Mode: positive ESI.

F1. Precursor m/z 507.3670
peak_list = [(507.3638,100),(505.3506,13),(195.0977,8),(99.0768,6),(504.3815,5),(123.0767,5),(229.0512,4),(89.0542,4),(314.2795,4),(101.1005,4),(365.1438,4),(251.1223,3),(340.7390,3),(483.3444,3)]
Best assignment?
Not annotated. Retention time: 8.2 min.

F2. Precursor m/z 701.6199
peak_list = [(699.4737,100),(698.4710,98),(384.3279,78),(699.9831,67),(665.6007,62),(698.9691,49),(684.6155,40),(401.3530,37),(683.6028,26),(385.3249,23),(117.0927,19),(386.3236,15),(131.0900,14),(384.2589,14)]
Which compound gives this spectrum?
The ion is C44H81N2O4+. This scan alone may not settle the call. Retention time: 8.2 min.

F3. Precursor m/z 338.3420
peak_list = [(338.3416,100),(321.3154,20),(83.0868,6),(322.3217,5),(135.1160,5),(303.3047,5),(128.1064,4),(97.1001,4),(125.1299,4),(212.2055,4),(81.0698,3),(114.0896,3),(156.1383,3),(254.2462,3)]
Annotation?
Tentatively the lipid FA 22:1 amide (C22H43NO, [M+H]+). Retention time: 8.3 min.

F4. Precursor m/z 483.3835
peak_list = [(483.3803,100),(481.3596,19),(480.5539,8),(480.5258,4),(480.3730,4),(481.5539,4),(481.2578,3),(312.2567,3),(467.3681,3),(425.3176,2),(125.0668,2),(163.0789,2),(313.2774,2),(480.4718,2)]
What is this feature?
Ion formula probably C32H51O3+. This scan alone may not settle the call. Retention time: 8.2 min.

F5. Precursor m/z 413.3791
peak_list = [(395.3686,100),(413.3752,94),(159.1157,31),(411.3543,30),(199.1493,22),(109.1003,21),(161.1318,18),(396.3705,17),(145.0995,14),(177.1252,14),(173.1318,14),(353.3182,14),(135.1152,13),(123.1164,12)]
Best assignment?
Ion formula probably C29H49O+. Retention time: 8.4 min.
Chance of each structure for C29H48O [M+H]+: CCC(CCC(C)C1CCC2C3CC=C4CCCC(O)C4(C)C3CCC12C)=C(C)C: 6%; CC=CC(C)CCCC(C)C1CCC2C3CC=C4CC(O)CCC4(C)C3CCC12C: 4%; not listed: 90%

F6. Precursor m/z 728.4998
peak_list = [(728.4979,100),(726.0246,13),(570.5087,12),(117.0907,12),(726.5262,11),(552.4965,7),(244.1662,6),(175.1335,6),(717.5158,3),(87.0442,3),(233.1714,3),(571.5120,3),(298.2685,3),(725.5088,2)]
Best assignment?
Low-mass fragments fit 87.0442 C4H7O2+. Retention time: 8.2 min.

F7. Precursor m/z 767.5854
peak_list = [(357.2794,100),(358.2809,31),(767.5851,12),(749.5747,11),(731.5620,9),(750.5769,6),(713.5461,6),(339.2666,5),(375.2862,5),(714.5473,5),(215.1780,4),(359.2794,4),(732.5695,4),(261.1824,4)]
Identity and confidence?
Tentatively CC(CCC(=O)OC1CCC2(C)C(CCC3C2CC(O)C2(C)C(C(C)CCC(=O)O)CCC32)C1)C1CCC2C3CCC4CC(O)CCC4(C)C3CC(O)C12C or a related isomer (C48H78O7, [M+H]+). Class: Steroids and steroid derivatives. Retention time: 8.1 min.
Chance of each structure for C48H78O7 [M+H]+: CC(CCC(=O)OC1CCC2(C)C(C1)CC(O)C1C2CCC2(C)C(C(C)CCC(=O)O)CCC12)C1CCC2C3C(O)CC4CC(O)CCC4(C)C3CCC12C: 12%; CC(CCC(=O)OC1CCC2(C)C(CCC3C2CC(O)C2(C)C(C(C)CCC(=O)O)CCC32)C1)C1CCC2C3CCC4CC(O)CCC4(C)C3CC(O)C12C: 8%; CC(CCC(=O)O)C1CCC2C3C(O)CC4CC(OC(=O)CCC(C)C5CCC6C7CCC8CC(O)CCC8(C)C7CC(O)C56C)CCC4(C)C3CCC12C: 3%; CC(CCC(=O)OC1CCC2(C)C(C1)CC(O)C1C2CCC2(C)C(C(C)CCC(=O)O)CCC12)C1CCC2C3CC(O)C4CC(O)CCC4(C)C3CCC12C: 3%; CC(CCC(=O)OC1CC2CC(O)CCC2(C)C2CCC3(C)C(C(C)CCC(=O)O)CCC3C12)C1CCC2C3C(O)CC4CC(O)CCC4(C)C3CCC12C: 3%; not listed: 71%

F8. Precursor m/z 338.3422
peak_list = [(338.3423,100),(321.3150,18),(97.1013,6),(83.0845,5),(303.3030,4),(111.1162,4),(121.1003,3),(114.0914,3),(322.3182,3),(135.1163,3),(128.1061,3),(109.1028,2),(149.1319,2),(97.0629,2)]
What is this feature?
Tentatively the lipid FA 22:1 amide (C22H43NO, [M+H]+). Retention time: 8.3 min.

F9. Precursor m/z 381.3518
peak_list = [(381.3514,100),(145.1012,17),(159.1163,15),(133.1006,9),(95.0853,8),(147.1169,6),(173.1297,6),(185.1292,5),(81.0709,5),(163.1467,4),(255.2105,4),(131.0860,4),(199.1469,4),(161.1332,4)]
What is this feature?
Ion C28H45+, likely [M+H-2H2O]+ of C28H48O2; structure open. Retention time: 8.1 min.
Chance of each structure for C28H48O2 [M+H-2H2O]+: CC(C)C(C)CCC(C)C1CCC2C3C(O)C=C4CC(O)CCC4(C)C3CCC12C: 10%; not listed: 90%

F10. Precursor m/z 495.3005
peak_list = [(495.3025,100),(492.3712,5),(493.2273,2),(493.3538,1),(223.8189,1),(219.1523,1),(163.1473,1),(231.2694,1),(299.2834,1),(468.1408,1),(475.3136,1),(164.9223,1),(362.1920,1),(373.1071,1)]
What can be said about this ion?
The ion is C29H45NaO3P+. Another ion of the same compound would help confirm this. Retention time: 8.3 min.

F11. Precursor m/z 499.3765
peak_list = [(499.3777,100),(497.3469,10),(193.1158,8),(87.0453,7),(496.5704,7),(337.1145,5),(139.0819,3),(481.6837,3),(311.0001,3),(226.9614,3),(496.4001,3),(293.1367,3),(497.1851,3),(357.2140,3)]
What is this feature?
Ion formula probably C30H52NaO4+. This scan alone may not settle the call. Retention time: 8.1 min.

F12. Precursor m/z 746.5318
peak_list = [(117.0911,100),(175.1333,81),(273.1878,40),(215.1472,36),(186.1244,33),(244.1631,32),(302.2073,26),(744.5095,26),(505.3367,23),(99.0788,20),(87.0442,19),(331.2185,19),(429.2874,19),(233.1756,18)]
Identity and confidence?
Low-mass fragments fit 87.0442 C4H7O2+. Retention time: 8.4 min.

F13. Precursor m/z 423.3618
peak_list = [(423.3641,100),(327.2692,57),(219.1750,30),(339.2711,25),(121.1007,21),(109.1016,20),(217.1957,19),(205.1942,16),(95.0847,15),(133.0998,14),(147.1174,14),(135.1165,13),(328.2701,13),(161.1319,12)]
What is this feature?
Ion C30H47O+, likely [M+H]+ of C30H46O; structure open. Retention time: 8.3 min.

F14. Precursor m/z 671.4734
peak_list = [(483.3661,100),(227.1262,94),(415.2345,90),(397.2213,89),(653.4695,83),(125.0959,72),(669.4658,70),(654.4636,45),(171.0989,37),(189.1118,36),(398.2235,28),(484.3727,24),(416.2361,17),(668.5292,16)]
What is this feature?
The ion is C37H67O10+. This scan alone may not settle the call. Retention time: 8.1 min.

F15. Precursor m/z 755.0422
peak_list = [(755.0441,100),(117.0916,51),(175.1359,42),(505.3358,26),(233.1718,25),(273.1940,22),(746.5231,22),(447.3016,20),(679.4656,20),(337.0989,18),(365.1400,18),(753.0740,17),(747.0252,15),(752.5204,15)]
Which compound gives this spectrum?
Low-mass fragments fit 117.0916 C6H13O2+. Retention time: 8.4 min.

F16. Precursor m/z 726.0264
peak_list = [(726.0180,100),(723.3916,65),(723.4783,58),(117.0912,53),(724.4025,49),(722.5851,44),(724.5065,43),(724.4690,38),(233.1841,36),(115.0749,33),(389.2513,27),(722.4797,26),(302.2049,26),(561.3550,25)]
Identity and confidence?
Low-mass fragments fit 117.0912 C6H13O2+. Retention time: 8.2 min.

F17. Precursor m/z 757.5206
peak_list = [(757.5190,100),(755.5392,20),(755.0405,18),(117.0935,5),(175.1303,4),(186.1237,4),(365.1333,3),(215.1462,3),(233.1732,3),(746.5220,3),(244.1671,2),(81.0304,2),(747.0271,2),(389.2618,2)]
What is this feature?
Unknown. Retention time: 8.4 min.

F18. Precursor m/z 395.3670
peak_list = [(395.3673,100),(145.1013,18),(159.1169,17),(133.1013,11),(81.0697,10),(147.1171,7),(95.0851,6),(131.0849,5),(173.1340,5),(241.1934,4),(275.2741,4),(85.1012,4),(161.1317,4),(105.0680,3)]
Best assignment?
Ion formula probably C29H47+. Retention time: 8.4 min.
Chance of each structure: Ikshusterol, CCC(CCC(C)C1CCC2C3C(O)C=C4CC(O)CCC4(C)C3CCC12C)C(C)C as [M+H-2H2O]+: 19%; Stigmast-4-ene-3,6-diol, CCC(CCC(C)C1CCC2C3CC(O)C4=CC(O)CCC4(C)C3CCC12C)C(C)C as [M+H-2H2O]+: 4%; CCC(CCC(C)C1CCC2C3C=CC4=CC=CCC4(C)C3CCC12C)C(C)C as [M+H]+: 4%; not listed: 73%

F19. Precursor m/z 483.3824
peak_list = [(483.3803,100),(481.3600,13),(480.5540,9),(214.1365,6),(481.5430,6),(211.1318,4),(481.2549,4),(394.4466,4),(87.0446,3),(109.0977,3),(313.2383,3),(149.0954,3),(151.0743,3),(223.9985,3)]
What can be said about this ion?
Ion formula probably C32H51O3+. This scan alone may not settle the call. Retention time: 8.3 min.

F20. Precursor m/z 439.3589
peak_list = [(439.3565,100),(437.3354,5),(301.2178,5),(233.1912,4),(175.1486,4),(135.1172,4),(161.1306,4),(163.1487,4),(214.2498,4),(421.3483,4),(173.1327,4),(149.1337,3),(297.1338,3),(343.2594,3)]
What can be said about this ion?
The ion is C30H47O2+. This scan alone may not settle the call. Retention time: 8.2 min.

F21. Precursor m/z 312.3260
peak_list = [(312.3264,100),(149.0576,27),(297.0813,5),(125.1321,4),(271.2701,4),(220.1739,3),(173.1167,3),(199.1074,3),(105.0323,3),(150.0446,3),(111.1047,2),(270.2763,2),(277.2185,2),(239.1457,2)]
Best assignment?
Ion formula probably C20H42NO+. This scan alone may not settle the call. Retention time: 8.3 min.

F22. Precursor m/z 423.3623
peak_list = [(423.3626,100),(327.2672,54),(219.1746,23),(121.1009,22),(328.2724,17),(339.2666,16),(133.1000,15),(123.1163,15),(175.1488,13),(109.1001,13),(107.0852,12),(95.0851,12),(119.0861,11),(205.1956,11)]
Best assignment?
Ion C30H47O+, likely [M+H]+ of C30H46O; structure open. Retention time: 8.3 min.

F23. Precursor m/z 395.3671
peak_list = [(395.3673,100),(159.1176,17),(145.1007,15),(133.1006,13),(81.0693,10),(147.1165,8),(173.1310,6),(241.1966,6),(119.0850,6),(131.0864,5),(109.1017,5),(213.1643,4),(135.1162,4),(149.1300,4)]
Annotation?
Ion formula probably C29H47+. Class: Steroids and steroid derivatives. Retention time: 8.3 min.
Chance of each structure: Ikshusterol, CCC(CCC(C)C1CCC2C3C(O)C=C4CC(O)CCC4(C)C3CCC12C)C(C)C as [M+H-2H2O]+: 19%; Stigmast-4-ene-3,6-diol, CCC(CCC(C)C1CCC2C3CC(O)C4=CC(O)CCC4(C)C3CCC12C)C(C)C as [M+H-2H2O]+: 4%; CCC(CCC(C)C1CCC2C3C=CC4=CC=CCC4(C)C3CCC12C)C(C)C as [M+H]+: 4%; not listed: 73%

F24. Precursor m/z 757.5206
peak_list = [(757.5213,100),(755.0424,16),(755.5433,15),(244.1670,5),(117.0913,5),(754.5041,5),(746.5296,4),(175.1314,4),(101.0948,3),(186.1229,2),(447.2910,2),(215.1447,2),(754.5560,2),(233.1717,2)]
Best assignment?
Ion formula probably C41H75NO9P+. The selected precursor is its M+1 isotope peak. Retention time: 8.4 min.

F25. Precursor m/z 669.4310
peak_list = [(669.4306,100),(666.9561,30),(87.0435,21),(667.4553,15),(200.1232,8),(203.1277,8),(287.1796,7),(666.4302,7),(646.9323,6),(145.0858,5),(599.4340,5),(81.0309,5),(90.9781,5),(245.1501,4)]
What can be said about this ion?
Low-mass fragments fit 87.0435 C4H7O2+. Retention time: 8.3 min.

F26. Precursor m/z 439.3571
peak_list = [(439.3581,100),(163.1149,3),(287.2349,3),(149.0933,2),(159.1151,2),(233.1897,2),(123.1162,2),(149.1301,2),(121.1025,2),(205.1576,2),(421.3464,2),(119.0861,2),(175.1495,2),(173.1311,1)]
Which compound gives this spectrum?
The ion is C30H47O2+. Retention time: 8.2 min.

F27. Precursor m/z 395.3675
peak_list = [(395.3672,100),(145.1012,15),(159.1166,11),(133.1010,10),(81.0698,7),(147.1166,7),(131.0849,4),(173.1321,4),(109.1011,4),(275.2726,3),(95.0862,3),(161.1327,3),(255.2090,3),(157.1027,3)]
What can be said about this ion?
Ion formula probably C29H47+. Class: Steroids and steroid derivatives. Retention time: 8.3 min.
Chance of each structure: Ikshusterol, CCC(CCC(C)C1CCC2C3C(O)C=C4CC(O)CCC4(C)C3CCC12C)C(C)C as [M+H-2H2O]+: 19%; Stigmast-4-ene-3,6-diol, CCC(CCC(C)C1CCC2C3CC(O)C4=CC(O)CCC4(C)C3CCC12C)C(C)C as [M+H-2H2O]+: 4%; CCC(CCC(C)C1CCC2C3C=CC4=CC=CCC4(C)C3CCC12C)C(C)C as [M+H]+: 4%; not listed: 73%

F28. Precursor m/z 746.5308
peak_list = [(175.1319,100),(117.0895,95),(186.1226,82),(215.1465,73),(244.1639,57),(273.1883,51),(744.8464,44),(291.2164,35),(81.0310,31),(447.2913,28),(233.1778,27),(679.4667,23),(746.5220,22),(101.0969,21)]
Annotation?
Low-mass fragments fit 101.0969 C6H13O+. Retention time: 8.4 min.

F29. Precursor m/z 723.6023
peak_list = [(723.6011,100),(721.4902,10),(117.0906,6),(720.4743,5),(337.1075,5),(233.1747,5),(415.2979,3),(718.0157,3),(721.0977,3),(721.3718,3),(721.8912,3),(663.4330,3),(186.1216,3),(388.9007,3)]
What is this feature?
Ion formula probably C44H80N2NaO4+. Another ion of the same compound would help confirm this. Retention time: 8.1 min.

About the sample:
Species: Homo sapiens
Mass spectrometer: maXis
Preparation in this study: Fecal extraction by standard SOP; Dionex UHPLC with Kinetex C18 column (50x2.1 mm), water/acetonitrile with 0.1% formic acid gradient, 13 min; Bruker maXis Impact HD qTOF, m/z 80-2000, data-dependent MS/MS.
Material: feces
Data set: Danone fermentation study
Keywords: fecal, fermentation, fermented foods
Accession: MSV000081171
